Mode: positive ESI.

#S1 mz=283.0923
109.027 73 C6H5O2+
115.050 118
137.020 573 C5H6NaO3+
147.040 89 C7H8NaO2+
147.078 163
178.069 75
181.059 82
182.016 175
194.067 87
205.059 112
223.073 174 C15H11O2+ (loss of H5NaO2)
225.085 138
237.085 117
240.076 166
251.064 127 C14H12NaO3+ (loss of CH4O)
252.075 99
255.096 290 C14H16NaO3+ (loss of CO)
265.081 140 C15H14NaO3+ (loss of H2O)
267.058 99
268.068 488 C14H13NaO4+•
269.072 98
283.091 999 C15H16NaO4+ precursor
Ion formula probably C15H16NaO4+. Confidence 0.52. Observed at 289 s. Collision energy 20.

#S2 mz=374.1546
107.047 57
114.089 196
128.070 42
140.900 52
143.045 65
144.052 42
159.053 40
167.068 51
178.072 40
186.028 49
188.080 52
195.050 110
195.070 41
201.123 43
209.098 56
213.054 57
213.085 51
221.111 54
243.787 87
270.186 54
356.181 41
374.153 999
Low-mass fragments fit 128.070 C6H10NO2+. No formula scored well. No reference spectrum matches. Observed at 289 s. Collision energy 27.

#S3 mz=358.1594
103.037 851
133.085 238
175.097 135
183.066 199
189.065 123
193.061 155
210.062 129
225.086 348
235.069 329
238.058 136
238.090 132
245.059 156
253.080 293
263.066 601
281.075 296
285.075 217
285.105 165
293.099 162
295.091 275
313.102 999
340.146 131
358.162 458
Neutral losses: C2H7N to 313.102. Low-mass fragments fit 103.037 C4H7O3+. No formula scored well. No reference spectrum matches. Observed at 293 s. Collision energy 26.

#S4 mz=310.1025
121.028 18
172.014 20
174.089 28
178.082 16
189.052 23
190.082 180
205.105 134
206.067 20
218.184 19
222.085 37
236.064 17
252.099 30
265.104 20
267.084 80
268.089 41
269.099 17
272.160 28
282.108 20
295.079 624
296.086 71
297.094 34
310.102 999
Tentative formulas, best first: C13H16N3O6+ (77% of fragment height); C16H17NNaO4+ (86% of fragment height). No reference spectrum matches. Observed at 293 s. Collision energy 22.

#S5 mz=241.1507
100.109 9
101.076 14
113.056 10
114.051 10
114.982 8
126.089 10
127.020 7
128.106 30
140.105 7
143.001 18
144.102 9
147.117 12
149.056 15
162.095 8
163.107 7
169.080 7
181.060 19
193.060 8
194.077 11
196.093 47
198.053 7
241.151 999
Neutral losses: C2H7N to 196.093. No formula scored well. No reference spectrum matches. Observed at 296 s. Collision energy 17.

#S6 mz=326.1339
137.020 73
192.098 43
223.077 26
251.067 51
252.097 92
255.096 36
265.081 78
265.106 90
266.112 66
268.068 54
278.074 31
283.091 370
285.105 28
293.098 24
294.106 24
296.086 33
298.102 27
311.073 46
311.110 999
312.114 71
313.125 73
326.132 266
Tentative formulas, best first: C12H25NO7P+ (78% of fragment height). The first would be C12H24NO7P as [M+H]+. Assuming C12H25NO7P+: fragment formulas: 283.091 C10H20O7P+, 266.112 C10H21NO5P+, 265.081 C10H18O6P+, 252.097 C9H19NO5P+, 251.067 C9H16O6P+. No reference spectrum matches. Observed at 300 s. Collision energy 24.

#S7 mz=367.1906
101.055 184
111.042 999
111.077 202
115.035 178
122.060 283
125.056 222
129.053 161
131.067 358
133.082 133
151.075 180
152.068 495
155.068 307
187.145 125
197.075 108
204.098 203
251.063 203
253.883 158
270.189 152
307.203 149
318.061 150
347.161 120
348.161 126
No formula scored well. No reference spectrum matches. Observed at 300 s. Collision energy 27.

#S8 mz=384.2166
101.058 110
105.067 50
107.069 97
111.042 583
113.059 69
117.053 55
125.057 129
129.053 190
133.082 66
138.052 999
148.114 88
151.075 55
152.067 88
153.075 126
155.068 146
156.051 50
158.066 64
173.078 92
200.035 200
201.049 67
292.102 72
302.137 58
Low-mass fragments fit 151.075 C9H11O2+, 117.053 C5H9O3+, 113.059 C6H9O2+, 107.069 C4H11O3+. No formula scored well. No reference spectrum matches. Observed at 300 s. Collision energy 28.

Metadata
Organism or sample type: Homo sapiens
Instrument: Agilent 6550 QTOF
Clinical group: unexplained infertility
Material: follicular fluid
Method: RPLC positive mode
Sample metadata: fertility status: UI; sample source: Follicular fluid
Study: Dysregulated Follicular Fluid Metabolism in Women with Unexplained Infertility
